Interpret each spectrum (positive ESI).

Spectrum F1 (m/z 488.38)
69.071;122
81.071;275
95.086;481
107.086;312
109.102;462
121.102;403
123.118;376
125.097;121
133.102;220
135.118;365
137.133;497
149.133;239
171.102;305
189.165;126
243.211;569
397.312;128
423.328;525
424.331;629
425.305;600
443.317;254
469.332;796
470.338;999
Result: By mass alone: 171.102 C9H15O3+, 137.133 C10H17+, 125.097 C8H13O+, 109.102 C8H13+, 107.086 C8H11+, 95.086 C7H11+, 81.071 C6H9+, 69.071 C5H9+. It comes off at 429 s.

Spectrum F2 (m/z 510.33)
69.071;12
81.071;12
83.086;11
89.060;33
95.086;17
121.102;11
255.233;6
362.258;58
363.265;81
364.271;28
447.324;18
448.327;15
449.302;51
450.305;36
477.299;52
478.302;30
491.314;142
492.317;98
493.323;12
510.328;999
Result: By mass alone: 95.086 C7H11+, 89.060 C4H9O2+, 83.086 C6H11+, 81.071 C6H9+. It comes off at 427 s.

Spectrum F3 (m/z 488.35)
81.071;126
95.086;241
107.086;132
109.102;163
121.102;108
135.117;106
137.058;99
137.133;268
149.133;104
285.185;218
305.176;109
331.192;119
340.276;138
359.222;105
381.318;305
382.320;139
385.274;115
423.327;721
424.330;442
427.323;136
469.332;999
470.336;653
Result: By mass alone: 137.133 C10H17+, 109.102 C8H13+, 107.086 C8H11+, 95.086 C7H11+, 81.071 C6H9+. It comes off at 426 s.

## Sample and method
Sample origin: Euphorbiaceae
Acquired on: Q-Exactive Plus
Preparation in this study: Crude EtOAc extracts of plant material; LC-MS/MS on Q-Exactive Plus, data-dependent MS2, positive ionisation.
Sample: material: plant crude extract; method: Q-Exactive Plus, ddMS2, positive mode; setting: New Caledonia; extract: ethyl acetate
Dataset: New Caledonian Euphorbiaceae part2
